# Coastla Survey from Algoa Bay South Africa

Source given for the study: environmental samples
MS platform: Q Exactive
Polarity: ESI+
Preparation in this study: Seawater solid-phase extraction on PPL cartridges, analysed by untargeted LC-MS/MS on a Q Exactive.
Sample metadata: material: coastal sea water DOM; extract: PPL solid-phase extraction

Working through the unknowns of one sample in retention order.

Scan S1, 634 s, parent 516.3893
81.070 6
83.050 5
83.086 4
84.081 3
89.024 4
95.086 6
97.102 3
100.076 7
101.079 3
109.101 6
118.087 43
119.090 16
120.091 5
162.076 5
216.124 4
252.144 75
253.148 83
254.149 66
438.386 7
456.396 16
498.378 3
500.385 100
Ion formula probably C28H54NO7+. A better scan would help confirm this. (p = 0.86).
Peak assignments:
- m/z 81.070 C6H9+
- m/z 83.050 C5H7O+
- m/z 95.086 C7H11+
- m/z 100.076 C5H10NO+
- m/z 109.101 C8H13+
- m/z 118.087 C5H12NO2+
- m/z 162.076 C6H12NO4+
- m/z 252.144 C10H22NO6+
- m/z 253.148 C17H19NO+•

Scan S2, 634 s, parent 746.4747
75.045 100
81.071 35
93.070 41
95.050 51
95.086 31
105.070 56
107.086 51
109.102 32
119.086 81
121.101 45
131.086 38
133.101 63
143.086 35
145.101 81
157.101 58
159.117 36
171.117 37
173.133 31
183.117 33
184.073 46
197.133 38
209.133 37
Small ions: 173.133 C13H17+, 171.117 C13H15+, 159.117 C12H15+, 157.101 C12H13+, 145.101 C11H13+, 143.086 C11H11+, 133.101 C10H13+, 131.086 C10H11+, 121.101 C9H13+, 119.086 C9H11+, 109.102 C8H13+, 107.086 C8H11+, 105.070 C8H9+, 95.086 C7H11+, 95.050 C6H7O+, 93.070 C7H9+, 81.071 C6H9+.

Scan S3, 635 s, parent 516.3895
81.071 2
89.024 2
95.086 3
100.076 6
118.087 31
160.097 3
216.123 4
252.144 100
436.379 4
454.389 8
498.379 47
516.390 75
Ion formula probably C28H54NO7+. (p = 0.88).
Peak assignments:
- m/z 100.076 C5H10NO+
- m/z 118.087 C5H12NO2+
- m/z 216.123 C10H18NO4+
- m/z 252.144 C10H22NO6+
- m/z 436.379 C27H50NO3+
- m/z 454.389 C27H52NO4+
- m/z 498.379 C28H52NO6+
- m/z 516.390 C28H54NO7+ precursor

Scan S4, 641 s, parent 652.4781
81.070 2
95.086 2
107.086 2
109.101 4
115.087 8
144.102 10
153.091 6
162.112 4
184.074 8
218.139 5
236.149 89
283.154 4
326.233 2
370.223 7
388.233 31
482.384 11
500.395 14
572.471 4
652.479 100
Ion formula probably C37H66NO8+. (p = 0.51).
Peak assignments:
- m/z 144.102 C7H14NO2+
- m/z 153.091 C9H13O2+
- m/z 162.112 C7H16NO3+
- m/z 218.139 C10H20NO4+
- m/z 236.149 C10H22NO5+
- m/z 283.154 C15H23O5+
- m/z 370.223 C19H32NO6+
- m/z 388.233 C19H34NO7+
- m/z 482.384 C28H52NO5+
- m/z 500.395 C28H54NO6+
- m/z 652.479 C37H66NO8+ precursor

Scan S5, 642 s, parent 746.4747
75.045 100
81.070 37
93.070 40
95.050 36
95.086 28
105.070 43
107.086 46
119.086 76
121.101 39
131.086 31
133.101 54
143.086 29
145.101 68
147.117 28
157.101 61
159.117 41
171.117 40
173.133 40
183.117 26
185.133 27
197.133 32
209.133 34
Small ions: 173.133 C13H17+, 171.117 C13H15+, 159.117 C12H15+, 157.101 C12H13+, 147.117 C11H15+, 145.101 C11H13+, 143.086 C11H11+, 133.101 C10H13+, 131.086 C10H11+, 121.101 C9H13+, 119.086 C9H11+, 107.086 C8H11+, 105.070 C8H9+, 95.086 C7H11+, 95.050 C6H7O+, 93.070 C7H9+, 81.070 C6H9+, 75.045 C3H7O2+. Tentative formulas, best first: C42H69NO8P+ (score 0.28, explains 100%).

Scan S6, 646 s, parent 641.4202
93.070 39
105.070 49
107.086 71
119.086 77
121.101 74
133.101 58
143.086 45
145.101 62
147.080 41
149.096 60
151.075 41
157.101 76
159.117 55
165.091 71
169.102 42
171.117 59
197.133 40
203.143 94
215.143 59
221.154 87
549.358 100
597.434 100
The ion is C42H57O5+. Class: Prenol lipids. (p = 0.95).
Structure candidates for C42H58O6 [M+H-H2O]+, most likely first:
- Fucoxanthin, CC(=O)OC1CC(C)(C)C(=C=CC(C)=CC=CC(C)=CC=CC=C(C)C=CC=C(C)C(=O)CC23OC2(C)CC(O)CC3(C)C)C(C)(O)C1 0.23
- not listed 0.77
Peak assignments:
- m/z 93.070 C7H9+
- m/z 105.070 C8H9+
- m/z 107.086 C8H11+
- m/z 119.086 C9H11+
- m/z 121.101 C9H13+
- m/z 133.101 C10H13+
- m/z 143.086 C11H11+
- m/z 145.101 C11H13+
- m/z 147.080 C10H11O+
- m/z 149.096 C10H13O+
- m/z 151.075 C9H11O2+
- m/z 157.101 C12H13+
- m/z 159.117 C12H15+
- m/z 165.091 C10H13O2+
- m/z 169.102 C13H13+
- m/z 171.117 C13H15+
- m/z 197.133 C15H17+
- m/z 203.143 C14H19O+
- m/z 215.143 C15H19O+
- m/z 221.154 C14H21O2+
- m/z 549.358 C35H49O5+

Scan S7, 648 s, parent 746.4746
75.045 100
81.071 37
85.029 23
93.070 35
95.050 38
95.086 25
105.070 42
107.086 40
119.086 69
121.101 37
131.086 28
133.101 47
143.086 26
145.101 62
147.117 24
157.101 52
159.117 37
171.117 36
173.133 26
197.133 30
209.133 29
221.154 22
Small ions: 173.133 C13H17+, 171.117 C13H15+, 159.117 C12H15+, 157.101 C12H13+, 147.117 C11H15+, 145.101 C11H13+, 143.086 C11H11+, 133.101 C10H13+, 131.086 C10H11+, 121.101 C9H13+, 119.086 C9H11+, 107.086 C8H11+, 105.070 C8H9+, 95.086 C7H11+, 95.050 C6H7O+, 93.070 C7H9+, 85.029 C4H5O2+, 81.071 C6H9+.

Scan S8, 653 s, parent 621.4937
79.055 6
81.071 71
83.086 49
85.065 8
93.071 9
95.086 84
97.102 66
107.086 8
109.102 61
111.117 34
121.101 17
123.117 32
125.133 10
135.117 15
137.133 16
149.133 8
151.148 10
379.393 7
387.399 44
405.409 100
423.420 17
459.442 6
The ion is C34H69O9+. Class: Fatty Acyls. (p = 0.99).
Peak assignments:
- m/z 79.055 C6H7+
- m/z 81.071 C6H9+
- m/z 83.086 C6H11+
- m/z 85.065 C5H9O+
- m/z 93.071 C7H9+
- m/z 95.086 C7H11+
- m/z 97.102 C7H13+
- m/z 107.086 C8H11+
- m/z 109.102 C8H13+
- m/z 111.117 C8H15+
- m/z 121.101 C9H13+
- m/z 123.117 C9H15+
- m/z 125.133 C9H17+
- m/z 135.117 C10H15+
- m/z 137.133 C10H17+
- m/z 149.133 C11H17+
- m/z 151.148 C11H19+
- m/z 379.393 C26H51O+
- m/z 423.420 C28H55O2+
- m/z 459.442 C28H59O4+

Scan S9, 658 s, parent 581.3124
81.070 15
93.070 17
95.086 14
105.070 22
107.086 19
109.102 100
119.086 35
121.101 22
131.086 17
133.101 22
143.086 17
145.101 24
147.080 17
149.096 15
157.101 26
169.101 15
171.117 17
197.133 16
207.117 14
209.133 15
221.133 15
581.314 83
Tentative formulas, best first: C34H45O8+ (score 0.73, explains 100%); C35H41N4O4+ (score 0.11, explains 100%). If C34H45O8+: main product ions: 221.133 C17H17+, 209.133 C16H17+, 207.117 C16H15+, 197.133 C15H17+, 171.117 C13H15+, 169.101 C13H13+, 157.101 C12H13+, 149.096 C10H13O+, 147.080 C10H11O+, 145.101 C11H13+, 143.086 C11H11+, 133.101 C10H13+, 131.086 C10H11+, 121.101 C9H13+, 119.086 C9H11+, 109.102 C8H13+, 107.086 C8H11+, 105.070 C8H9+, 95.086 C7H11+, 93.070 C7H9+, 81.070 C6H9+.

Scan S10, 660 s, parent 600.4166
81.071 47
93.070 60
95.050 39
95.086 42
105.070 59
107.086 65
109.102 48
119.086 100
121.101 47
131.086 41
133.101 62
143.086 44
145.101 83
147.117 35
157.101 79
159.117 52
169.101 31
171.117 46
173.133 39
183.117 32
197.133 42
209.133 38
Small ions: 173.133 C13H17+, 171.117 C13H15+, 169.101 C13H13+, 159.117 C12H15+, 157.101 C12H13+, 147.117 C11H15+, 145.101 C11H13+, 143.086 C11H11+, 133.101 C10H13+, 131.086 C10H11+, 121.101 C9H13+, 119.086 C9H11+, 109.102 C8H13+, 107.086 C8H11+, 105.070 C8H9+, 95.086 C7H11+, 95.050 C6H7O+, 93.070 C7H9+, 81.071 C6H9+.

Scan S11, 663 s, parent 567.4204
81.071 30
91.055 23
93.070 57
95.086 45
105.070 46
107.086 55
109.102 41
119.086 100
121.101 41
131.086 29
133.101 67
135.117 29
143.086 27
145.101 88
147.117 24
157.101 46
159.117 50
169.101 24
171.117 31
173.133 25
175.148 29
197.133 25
Likely formula C40H54O2 ([M+H]+, ion C40H55O2+). Class: Prenol lipids. (p = 0.85).
Structure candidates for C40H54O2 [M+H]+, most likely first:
- Diatoxanthin, CC(C#CC1=C(C)CC(O)CC1(C)C)=CC=CC(C)=CC=CC=C(C)C=CC=C(C)C=CC1=C(C)CC(O)CC1(C)C 0.11
- not listed 0.89
Peak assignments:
- m/z 81.071 C6H9+
- m/z 91.055 C7H7+
- m/z 93.070 C7H9+
- m/z 95.086 C7H11+
- m/z 105.070 C8H9+
- m/z 107.086 C8H11+
- m/z 109.102 C8H13+
- m/z 119.086 C9H11+
- m/z 121.101 C9H13+
- m/z 131.086 C10H11+
- m/z 133.101 C10H13+
- m/z 135.117 C10H15+
- m/z 143.086 C11H11+
- m/z 145.101 C11H13+
- m/z 147.117 C11H15+
- m/z 157.101 C12H13+
- m/z 159.117 C12H15+
- m/z 169.101 C13H13+
- m/z 171.117 C13H15+
- m/z 173.133 C13H17+
- m/z 175.148 C13H19+
- m/z 197.133 C15H17+

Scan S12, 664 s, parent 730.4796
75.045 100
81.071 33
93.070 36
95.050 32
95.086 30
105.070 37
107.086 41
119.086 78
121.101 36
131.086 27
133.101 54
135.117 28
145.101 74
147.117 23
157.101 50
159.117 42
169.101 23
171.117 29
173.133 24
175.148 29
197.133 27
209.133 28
Small ions: 173.133 C13H17+, 171.117 C13H15+, 169.101 C13H13+, 159.117 C12H15+, 157.101 C12H13+, 147.117 C11H15+, 145.101 C11H13+, 135.117 C10H15+, 133.101 C10H13+, 131.086 C10H11+, 121.101 C9H13+, 119.086 C9H11+, 107.086 C8H11+, 105.070 C8H9+, 95.086 C7H11+, 95.050 C6H7O+, 93.070 C7H9+, 81.071 C6H9+, 75.045 C3H7O2+.

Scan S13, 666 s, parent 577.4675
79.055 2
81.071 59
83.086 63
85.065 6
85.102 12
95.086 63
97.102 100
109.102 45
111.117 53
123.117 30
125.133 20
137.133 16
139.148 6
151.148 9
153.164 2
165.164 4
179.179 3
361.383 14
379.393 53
[M+H]+ of C32H64O8; probably CC(O)CCCCCCCCCCCCCCCCCCCCCC(O)CCOC1OC(CO)C(O)C(O)C1O or a near isomer. Class: Fatty Acyls. (p = 0.77).
Structure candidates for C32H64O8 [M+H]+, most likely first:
- CC(O)CCCCCCCCCCCCCCCCCCCCCC(O)CCOC1OC(CO)C(O)C(O)C1O 0.77
- not listed 0.23
Peak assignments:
- m/z 81.071 C6H9+
- m/z 83.086 C6H11+
- m/z 85.065 C5H9O+
- m/z 85.102 C6H13+
- m/z 95.086 C7H11+
- m/z 97.102 C7H13+
- m/z 109.102 C8H13+
- m/z 111.117 C8H15+
- m/z 123.117 C9H15+
- m/z 125.133 C9H17+
- m/z 137.133 C10H17+
- m/z 139.148 C10H19+
- m/z 151.148 C11H19+
- m/z 165.164 C12H21+
- m/z 379.393 C26H51O+

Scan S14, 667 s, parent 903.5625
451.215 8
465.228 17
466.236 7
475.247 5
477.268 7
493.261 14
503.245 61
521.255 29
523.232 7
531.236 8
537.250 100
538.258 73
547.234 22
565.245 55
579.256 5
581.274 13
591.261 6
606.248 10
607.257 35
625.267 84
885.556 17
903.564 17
Tentatively C=Cc1c(C)c2cc3nc(c4c5nc(cc6[nH]c(cc1[nH]2)c(C)c6CC)C(C)=C5C(=O)OC4(O)C(=O)OC)C(CCC(=O)OCC=C(C)CCCC(C)CCCC(C)CCCC(C)C)C3C or a related isomer (C55H74N4O7, [M+H]+). Class: Tetrapyrroles and derivatives. (p = 0.53).
Structure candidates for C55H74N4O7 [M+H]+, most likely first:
- C=Cc1c(C)c2cc3nc(c4c5nc(cc6[nH]c(cc1[nH]2)c(C)c6CC)C(C)=C5C(=O)OC4(O)C(=O)OC)C(CCC(=O)OCC=C(C)CCCC(C)CCCC(C)CCCC(C)C)C3C 0.53
- not listed 0.47
Peak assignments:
- m/z 451.215 C28H27N4O2+
- m/z 465.228 C28H33O6+
- m/z 466.236 C26H32N3O5+
- m/z 493.261 C31H33N4O2+
- m/z 537.250 C32H33N4O4+
- m/z 538.258 C32H34N4O4+•
- m/z 547.234 C33H31N4O4+
- m/z 565.245 C33H33N4O5+
- m/z 591.261 C35H35N4O5+
- m/z 607.257 C35H35N4O6+
- m/z 625.267 C35H37N4O7+
- m/z 885.556 C55H73N4O6+
- m/z 903.564 C55H75N4O7+ precursor

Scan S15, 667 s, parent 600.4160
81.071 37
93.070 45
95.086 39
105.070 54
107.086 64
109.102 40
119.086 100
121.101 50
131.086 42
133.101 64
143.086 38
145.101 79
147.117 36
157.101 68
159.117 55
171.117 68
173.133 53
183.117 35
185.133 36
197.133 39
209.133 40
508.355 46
Small ions: 173.133 C13H17+, 171.117 C13H15+, 159.117 C12H15+, 157.101 C12H13+, 147.117 C11H15+, 145.101 C11H13+, 143.086 C11H11+, 133.101 C10H13+, 131.086 C10H11+, 121.101 C9H13+, 119.086 C9H11+, 109.102 C8H13+, 107.086 C8H11+, 105.070 C8H9+, 95.086 C7H11+, 93.070 C7H9+, 81.071 C6H9+.

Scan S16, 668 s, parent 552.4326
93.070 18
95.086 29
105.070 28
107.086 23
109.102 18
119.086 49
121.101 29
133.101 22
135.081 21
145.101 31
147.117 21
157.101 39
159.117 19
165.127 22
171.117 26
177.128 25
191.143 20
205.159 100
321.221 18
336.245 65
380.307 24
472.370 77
Small ions: 171.117 C13H15+, 165.127 C11H17O+, 159.117 C12H15+, 157.101 C12H13+, 147.117 C11H15+, 145.101 C11H13+, 135.081 C9H11O+, 133.101 C10H13+, 121.101 C9H13+, 119.086 C9H11+, 109.102 C8H13+, 107.086 C8H11+, 105.070 C8H9+, 95.086 C7H11+, 93.070 C7H9+.

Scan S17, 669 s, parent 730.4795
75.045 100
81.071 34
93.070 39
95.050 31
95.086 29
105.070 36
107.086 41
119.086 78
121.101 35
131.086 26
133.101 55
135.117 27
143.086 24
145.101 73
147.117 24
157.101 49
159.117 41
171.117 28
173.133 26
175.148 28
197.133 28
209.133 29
Small ions: 173.133 C13H17+, 171.117 C13H15+, 159.117 C12H15+, 157.101 C12H13+, 147.117 C11H15+, 145.101 C11H13+, 143.086 C11H11+, 135.117 C10H15+, 133.101 C10H13+, 131.086 C10H11+, 121.101 C9H13+, 119.086 C9H11+, 107.086 C8H11+, 105.070 C8H9+, 95.086 C7H11+, 95.050 C6H7O+, 93.070 C7H9+, 81.071 C6H9+, 75.045 C3H7O2+. Tentative formulas, best first: C44H64N3O6+ (score 0.20, explains 100%).

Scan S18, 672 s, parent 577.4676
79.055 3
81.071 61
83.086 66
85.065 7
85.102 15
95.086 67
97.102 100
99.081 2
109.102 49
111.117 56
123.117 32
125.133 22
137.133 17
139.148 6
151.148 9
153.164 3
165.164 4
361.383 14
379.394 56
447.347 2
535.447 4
[M+H]+ of C32H64O8; probably CC(O)CCCCCCCCCCCCCCCCCCCCCC(O)CCOC1OC(CO)C(O)C(O)C1O or a near isomer. Class: Fatty Acyls. (p = 0.77).
Structure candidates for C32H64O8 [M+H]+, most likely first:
- CC(O)CCCCCCCCCCCCCCCCCCCCCC(O)CCOC1OC(CO)C(O)C(O)C1O 0.77
- not listed 0.23
Peak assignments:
- m/z 81.071 C6H9+
- m/z 83.086 C6H11+
- m/z 85.065 C5H9O+
- m/z 85.102 C6H13+
- m/z 95.086 C7H11+
- m/z 97.102 C7H13+
- m/z 109.102 C8H13+
- m/z 111.117 C8H15+
- m/z 123.117 C9H15+
- m/z 125.133 C9H17+
- m/z 137.133 C10H17+
- m/z 139.148 C10H19+
- m/z 151.148 C11H19+
- m/z 165.164 C12H21+
- m/z 379.394 C26H51O+

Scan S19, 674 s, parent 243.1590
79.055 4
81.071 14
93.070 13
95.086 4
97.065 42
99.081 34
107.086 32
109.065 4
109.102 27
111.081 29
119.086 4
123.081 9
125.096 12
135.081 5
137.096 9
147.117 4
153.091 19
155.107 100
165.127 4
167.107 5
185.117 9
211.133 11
Likely formula C13H22O4 ([M+H]+, ion C13H23O4+). (p = 0.85).
Structure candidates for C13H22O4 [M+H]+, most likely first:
- COC(=O)C(C)C1CCC(C)C(C(C)C=O)O1 0.19
- not listed 0.81
Peak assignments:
- m/z 81.071 C6H9+
- m/z 93.070 C7H9+
- m/z 97.065 C6H9O+
- m/z 99.081 C6H11O+
- m/z 107.086 C8H11+
- m/z 109.065 C7H9O+
- m/z 109.102 C8H13+
- m/z 111.081 C7H11O+
- m/z 123.081 C8H11O+
- m/z 125.096 C8H13O+
- m/z 137.096 C9H13O+
- m/z 147.117 C11H15+
- m/z 153.091 C9H13O2+
- m/z 155.107 C9H15O2+
- m/z 165.127 C11H17O+
- m/z 167.107 C10H15O2+
- m/z 185.117 C10H17O3+
- m/z 211.133 C12H19O3+

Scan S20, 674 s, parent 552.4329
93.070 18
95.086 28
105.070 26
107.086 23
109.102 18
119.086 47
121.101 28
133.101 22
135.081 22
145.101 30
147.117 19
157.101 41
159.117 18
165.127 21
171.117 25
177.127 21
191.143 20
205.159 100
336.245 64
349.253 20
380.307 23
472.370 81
Small ions: 171.117 C13H15+, 165.127 C11H17O+, 159.117 C12H15+, 157.101 C12H13+, 147.117 C11H15+, 145.101 C11H13+, 135.081 C9H11O+, 133.101 C10H13+, 121.101 C9H13+, 119.086 C9H11+, 109.102 C8H13+, 107.086 C8H11+, 105.070 C8H9+, 95.086 C7H11+, 93.070 C7H9+.

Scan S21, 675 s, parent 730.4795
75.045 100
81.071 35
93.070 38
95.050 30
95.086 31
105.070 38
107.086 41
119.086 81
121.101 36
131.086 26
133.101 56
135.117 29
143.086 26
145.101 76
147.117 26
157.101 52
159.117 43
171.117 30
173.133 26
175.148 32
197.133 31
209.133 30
Small ions: 173.133 C13H17+, 171.117 C13H15+, 159.117 C12H15+, 157.101 C12H13+, 147.117 C11H15+, 145.101 C11H13+, 143.086 C11H11+, 135.117 C10H15+, 133.101 C10H13+, 131.086 C10H11+, 121.101 C9H13+, 119.086 C9H11+, 107.086 C8H11+, 105.070 C8H9+, 95.086 C7H11+, 95.050 C6H7O+, 93.070 C7H9+, 81.071 C6H9+, 75.045 C3H7O2+. Tentative formulas, best first: C44H64N3O6+ (score 0.20, explains 100%).

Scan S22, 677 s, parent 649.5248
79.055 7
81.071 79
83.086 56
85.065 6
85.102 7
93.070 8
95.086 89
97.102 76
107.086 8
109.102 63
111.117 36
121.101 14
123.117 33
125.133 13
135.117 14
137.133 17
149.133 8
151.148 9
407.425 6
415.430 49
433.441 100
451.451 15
The ion is C36H73O9+. Class: Fatty Acyls. (p = 0.99).
Peak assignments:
- m/z 79.055 C6H7+
- m/z 81.071 C6H9+
- m/z 83.086 C6H11+
- m/z 85.065 C5H9O+
- m/z 85.102 C6H13+
- m/z 93.070 C7H9+
- m/z 95.086 C7H11+
- m/z 97.102 C7H13+
- m/z 107.086 C8H11+
- m/z 109.102 C8H13+
- m/z 111.117 C8H15+
- m/z 121.101 C9H13+
- m/z 123.117 C9H15+
- m/z 125.133 C9H17+
- m/z 135.117 C10H15+
- m/z 137.133 C10H17+
- m/z 149.133 C11H17+
- m/z 151.148 C11H19+
- m/z 407.425 C28H55O+
- m/z 451.451 C30H59O2+
